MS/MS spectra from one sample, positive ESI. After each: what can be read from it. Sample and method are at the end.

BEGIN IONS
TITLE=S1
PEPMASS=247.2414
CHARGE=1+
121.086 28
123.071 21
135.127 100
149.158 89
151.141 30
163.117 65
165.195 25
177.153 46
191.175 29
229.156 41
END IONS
The ion is C18H31+. This scan alone may not settle the call. Much of the strong signal is not assigned to this ion. Elutes at 38.5 min.

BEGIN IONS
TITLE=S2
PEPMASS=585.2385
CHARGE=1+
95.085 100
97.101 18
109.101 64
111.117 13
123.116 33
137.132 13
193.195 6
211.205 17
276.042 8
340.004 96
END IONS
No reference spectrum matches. No confident formula. Fragments with one fitting formula: 137.132 C10H17+, 123.116 C9H15+, 111.117 C8H15+, 109.101 C8H13+, 97.101 C7H13+, 95.085 C7H11+. Elutes at 38.0 min.

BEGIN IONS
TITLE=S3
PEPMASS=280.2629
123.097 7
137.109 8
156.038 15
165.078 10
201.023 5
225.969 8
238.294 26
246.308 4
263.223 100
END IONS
Ion formula probably C18H34NO+. Elutes at 38.7 min.

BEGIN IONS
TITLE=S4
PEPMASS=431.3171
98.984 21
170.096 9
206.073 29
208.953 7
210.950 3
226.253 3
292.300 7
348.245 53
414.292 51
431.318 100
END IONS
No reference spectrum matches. Candidate ion formulas, none certain: C27H44ClN2+ (score 0.31, explains 74%). Precursor loses NH3 to 414.292. Fragments with one fitting formula: 170.096 C12H12N+. Elutes at 38.7 min.

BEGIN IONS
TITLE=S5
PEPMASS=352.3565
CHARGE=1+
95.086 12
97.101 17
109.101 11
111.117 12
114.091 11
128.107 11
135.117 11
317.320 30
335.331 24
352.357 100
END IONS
A weak lead: FA 23:1 amide, C23H45NO, [M+H]+. Elutes at 37.5 min.

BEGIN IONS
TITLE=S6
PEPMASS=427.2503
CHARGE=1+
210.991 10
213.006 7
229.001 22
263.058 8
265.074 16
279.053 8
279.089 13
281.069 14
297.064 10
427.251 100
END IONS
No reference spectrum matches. No confident formula. Elutes at 37.2 min.

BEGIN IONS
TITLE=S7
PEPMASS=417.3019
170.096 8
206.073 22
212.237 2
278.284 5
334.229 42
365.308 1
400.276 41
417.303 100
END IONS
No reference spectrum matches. Candidate ion formulas, none certain: C26H42ClN2+ (score 0.48, explains 100%). Precursor loses NH3 to 400.276. Fragments with one fitting formula: 170.096 C12H12N+. Elutes at 38.6 min.

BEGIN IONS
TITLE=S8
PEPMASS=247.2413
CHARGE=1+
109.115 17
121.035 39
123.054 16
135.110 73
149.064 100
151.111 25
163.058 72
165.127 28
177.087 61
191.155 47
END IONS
The ion is C18H31+. This scan alone may not settle the call. Much of the strong signal is not assigned to this ion. Elutes at 37.1 min.

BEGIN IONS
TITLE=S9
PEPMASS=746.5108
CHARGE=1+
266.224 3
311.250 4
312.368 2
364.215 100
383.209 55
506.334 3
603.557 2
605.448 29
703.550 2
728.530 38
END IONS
A weak lead: PE 38:6, C43H74NO8P, [M+H-H2O]+. This scan alone may not settle the call. Elutes at 38.9 min.

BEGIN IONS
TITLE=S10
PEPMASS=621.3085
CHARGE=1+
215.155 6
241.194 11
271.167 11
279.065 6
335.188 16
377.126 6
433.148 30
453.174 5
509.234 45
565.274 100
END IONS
The ion is C33H51O7P2+. This scan alone may not settle the call. Elutes at 39.2 min.

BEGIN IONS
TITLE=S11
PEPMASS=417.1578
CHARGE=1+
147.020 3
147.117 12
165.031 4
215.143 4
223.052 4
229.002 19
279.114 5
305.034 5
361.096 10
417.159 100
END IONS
Likely formula C19H30O6P2 ([M+H]+, ion C19H31O6P2+). Elutes at 36.0 min.
Ranked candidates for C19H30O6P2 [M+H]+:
CC(C)(C)c1ccc(OP2OCC3(COP(O)OC3)CO2)c(C(C)(C)C)c1, p=0.50
none of these, p=0.50

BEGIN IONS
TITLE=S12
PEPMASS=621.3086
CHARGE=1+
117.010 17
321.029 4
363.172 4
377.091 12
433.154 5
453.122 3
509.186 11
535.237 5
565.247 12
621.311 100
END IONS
Likely formula C33H50O7P2 ([M+H]+, ion C33H51O7P2+). This scan alone may not settle the call. Elutes at 38.1 min.
Ranked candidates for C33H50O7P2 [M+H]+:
CC(C)(C)c1ccc(OP2OCC3(CO2)COP(=O)(Oc2ccc(C(C)(C)C)cc2C(C)(C)C)OC3)c(C(C)(C)C)c1, p=0.26
CC(C)(C)c1ccc(OP2(=O)OCC3(CO2)COP(=O)(c2ccc(C(C)(C)C)cc2C(C)(C)C)OC3)c(C(C)(C)C)c1 (in silico), p=0.03
none of these, p=0.71

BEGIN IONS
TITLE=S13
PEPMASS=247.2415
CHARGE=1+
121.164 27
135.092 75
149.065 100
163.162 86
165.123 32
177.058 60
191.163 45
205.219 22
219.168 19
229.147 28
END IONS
The ion is C18H31+. This scan alone may not settle the call. Much of the strong signal is not assigned to this ion. Elutes at 39.9 min.

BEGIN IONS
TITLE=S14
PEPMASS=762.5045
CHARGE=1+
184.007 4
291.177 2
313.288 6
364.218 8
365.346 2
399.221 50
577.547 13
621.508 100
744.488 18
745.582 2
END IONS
The ion is C43H73NO8P+. This scan alone may not settle the call. Elutes at 38.9 min.

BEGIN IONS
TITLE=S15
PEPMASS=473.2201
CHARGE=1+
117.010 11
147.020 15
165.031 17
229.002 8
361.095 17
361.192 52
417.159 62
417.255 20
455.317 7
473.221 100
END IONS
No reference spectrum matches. No confident formula. Precursor loses C4H8 to 417.159. Elutes at 36.1 min.

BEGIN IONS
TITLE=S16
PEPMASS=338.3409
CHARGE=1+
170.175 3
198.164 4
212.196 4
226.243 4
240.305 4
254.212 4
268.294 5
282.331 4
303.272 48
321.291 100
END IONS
The ion is C22H44NO+. This scan alone may not settle the call. Much of the strong signal is not assigned to this ion. Elutes at 38.6 min.

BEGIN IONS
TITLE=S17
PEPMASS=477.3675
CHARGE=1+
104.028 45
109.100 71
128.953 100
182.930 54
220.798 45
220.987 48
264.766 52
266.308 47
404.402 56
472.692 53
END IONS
Ion formula probably C28H49N2O4+. This scan alone may not settle the call. Elutes at 37.8 min.

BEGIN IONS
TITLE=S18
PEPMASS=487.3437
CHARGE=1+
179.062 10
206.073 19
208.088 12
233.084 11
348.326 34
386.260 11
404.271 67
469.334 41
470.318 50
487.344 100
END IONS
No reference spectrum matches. Candidate ion formulas, none certain: C30H48ClN2O+ (score 0.53, explains 100%). Top candidate: [M+H]+ of C30H47ClN2O. If C30H48ClN2O+: assigned ions: 470.318 C30H45ClNO+, 469.334 C30H46ClN2+, 404.271 C25H39ClNO+. Precursor loses NH3 to 470.318, H2O to 469.334. Elutes at 37.7 min.

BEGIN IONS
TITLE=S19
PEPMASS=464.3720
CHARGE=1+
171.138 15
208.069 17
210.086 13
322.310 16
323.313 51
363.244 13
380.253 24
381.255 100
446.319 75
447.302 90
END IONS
The ion is C28H50NO4+. This scan alone may not settle the call. Much of the strong signal is not assigned to this ion. Elutes at 36.1 min.

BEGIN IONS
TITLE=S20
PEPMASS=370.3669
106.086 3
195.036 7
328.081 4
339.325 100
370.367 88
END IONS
Ion formula probably C23H48NO2+. Elutes at 38.9 min.

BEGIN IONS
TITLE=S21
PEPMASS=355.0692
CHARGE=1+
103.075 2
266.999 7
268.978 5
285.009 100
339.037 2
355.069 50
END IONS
Reads as siloxane background ion. Elutes at 39.7 min.

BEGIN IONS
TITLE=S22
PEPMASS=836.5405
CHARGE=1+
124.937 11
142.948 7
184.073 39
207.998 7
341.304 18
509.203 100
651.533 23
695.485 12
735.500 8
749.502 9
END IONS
The ion is C46H79NO10P+. Much of the strong signal is not assigned to this ion. Elutes at 36.9 min.

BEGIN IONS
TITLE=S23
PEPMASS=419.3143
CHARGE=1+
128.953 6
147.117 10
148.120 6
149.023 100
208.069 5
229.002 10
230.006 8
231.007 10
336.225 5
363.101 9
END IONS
Tentatively Diisononyl phthalate, CC(C)CCCCCCOC(=O)c1ccccc1C(=O)OCCCCCCC(C)C or a related isomer (C26H42O4, [M+H]+). Elutes at 36.0 min.
Ranked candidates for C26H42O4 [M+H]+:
Diisononyl phthalate, CC(C)CCCCCCOC(=O)c1ccccc1C(=O)OCCCCCCC(C)C, p=0.37
Octyl decyl phthalate, CCCCCCCCCCOC(=O)c1ccccc1C(=O)OCCCCCCCC, p=0.06
2-(2,15-dimethylhexadecan-8-yloxycarbonyl)benzoic acid, CC(C)CCCCCCC(CCCCCC(C)C)OC(=O)c1ccccc1C(=O)O, p=0.03
2-(16-methylheptadecoxycarbonyl)benzoic acid, CC(C)CCCCCCCCCCCCCCCOC(=O)c1ccccc1C(=O)O, p=0.03
none of these, p=0.51

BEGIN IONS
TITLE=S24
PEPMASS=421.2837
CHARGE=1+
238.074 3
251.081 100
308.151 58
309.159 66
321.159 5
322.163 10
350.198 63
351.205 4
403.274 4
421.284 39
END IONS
Fragment formulas: 321.159 C20H21N2O2+, 309.159 C19H21N2O2+, 251.081 C15H11N2O2+. Tentatively 1-(2-ethylhexylamino)-4-(pentylamino)anthracene-9,10-dione, CCCCCNc1ccc(NCC(CC)CCCC)c2c1C(=O)c1ccccc1C2=O or a related isomer (C27H36N2O2, [M+H]+). Elutes at 40.0 min.
Ranked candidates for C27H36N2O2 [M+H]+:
CCCCCCCCNc1ccc(NCCCCC)c2c1C(=O)c1ccccc1C2=O (in silico), p=0.14
1-(2-ethylhexylamino)-4-(pentylamino)anthracene-9,10-dione, CCCCCNc1ccc(NCC(CC)CCCC)c2c1C(=O)c1ccccc1C2=O, p=0.06
CCCCC(CC)CNc1ccc(NCCC(C)C)c2c1C(=O)c1ccccc1C2=O, p=0.04
none of these, p=0.76

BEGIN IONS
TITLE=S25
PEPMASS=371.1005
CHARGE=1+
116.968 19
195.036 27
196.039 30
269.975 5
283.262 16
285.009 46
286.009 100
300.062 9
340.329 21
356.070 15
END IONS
Reads as siloxane background ion. This scan alone may not settle the call. Elutes at 39.9 min.

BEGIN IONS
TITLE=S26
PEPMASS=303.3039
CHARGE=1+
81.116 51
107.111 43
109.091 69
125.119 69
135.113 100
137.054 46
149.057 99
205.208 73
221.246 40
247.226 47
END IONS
The ion is C22H39+. This scan alone may not settle the call. Much of the strong signal is not assigned to this ion. Elutes at 36.7 min.

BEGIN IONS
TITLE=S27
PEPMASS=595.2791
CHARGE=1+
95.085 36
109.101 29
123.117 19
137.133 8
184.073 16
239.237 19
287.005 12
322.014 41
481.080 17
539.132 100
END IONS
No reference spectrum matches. No confident formula. Fragments with one fitting formula: 123.117 C9H15+, 109.101 C8H13+, 95.085 C7H11+. Elutes at 36.1 min.

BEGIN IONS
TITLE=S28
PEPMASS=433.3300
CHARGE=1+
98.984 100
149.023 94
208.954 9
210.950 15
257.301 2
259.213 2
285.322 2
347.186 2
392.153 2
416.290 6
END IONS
Ion formula probably C27H45O4+. Much of the strong signal is not assigned to this ion. Elutes at 40.1 min.

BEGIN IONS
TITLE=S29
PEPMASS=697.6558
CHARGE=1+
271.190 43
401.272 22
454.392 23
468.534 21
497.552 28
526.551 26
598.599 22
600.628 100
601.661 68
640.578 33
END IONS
Ion formula probably C44H86N2NaO2+. This ion alone may not settle the call. Elutes at 36.7 min.

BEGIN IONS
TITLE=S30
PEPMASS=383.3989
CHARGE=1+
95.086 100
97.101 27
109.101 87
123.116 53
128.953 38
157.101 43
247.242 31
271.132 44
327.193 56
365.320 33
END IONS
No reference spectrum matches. No confident formula. Fragments with one fitting formula: 157.101 C12H13+, 123.116 C9H15+, 109.101 C8H13+, 97.101 C7H13+, 95.086 C7H11+. Elutes at 38.5 min.

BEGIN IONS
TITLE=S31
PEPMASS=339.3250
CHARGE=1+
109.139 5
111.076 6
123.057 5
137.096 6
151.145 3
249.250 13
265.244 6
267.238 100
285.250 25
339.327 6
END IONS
The ion is C22H43O2+. This scan alone may not settle the call. Much of the strong signal is not assigned to this ion. Elutes at 39.7 min.

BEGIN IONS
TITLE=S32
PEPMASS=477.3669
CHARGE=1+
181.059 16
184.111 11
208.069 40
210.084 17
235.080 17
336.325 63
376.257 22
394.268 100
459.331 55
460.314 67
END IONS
Ion formula probably C28H49N2O4+. This ion alone may not settle the call. Elutes at 36.8 min.

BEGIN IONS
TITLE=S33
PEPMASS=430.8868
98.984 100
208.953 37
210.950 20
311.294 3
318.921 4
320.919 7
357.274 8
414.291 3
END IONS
Reads as inorganic or metal-containing ion. Elutes at 37.7 min.

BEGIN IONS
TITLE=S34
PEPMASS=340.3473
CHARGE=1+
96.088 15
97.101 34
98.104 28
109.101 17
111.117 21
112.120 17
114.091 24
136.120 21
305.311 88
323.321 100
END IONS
Ion formula probably C22H44NO+. What was isolated is the M+2 isotope of that ion. Elutes at 36.5 min.

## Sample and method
Source: Mus musculus
Instrument: LTQ Orbitrap Velos
Study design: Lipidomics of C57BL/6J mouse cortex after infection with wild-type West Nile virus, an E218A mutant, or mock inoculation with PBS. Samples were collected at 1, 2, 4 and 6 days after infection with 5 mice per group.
Material: brain cortex
Strain: C57BL/6J
Time: 1 days
Method: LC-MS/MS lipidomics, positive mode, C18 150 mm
Extract: MPLEx chloroform/methanol, lipid phase
Treatment: wild-type West Nile virus
Data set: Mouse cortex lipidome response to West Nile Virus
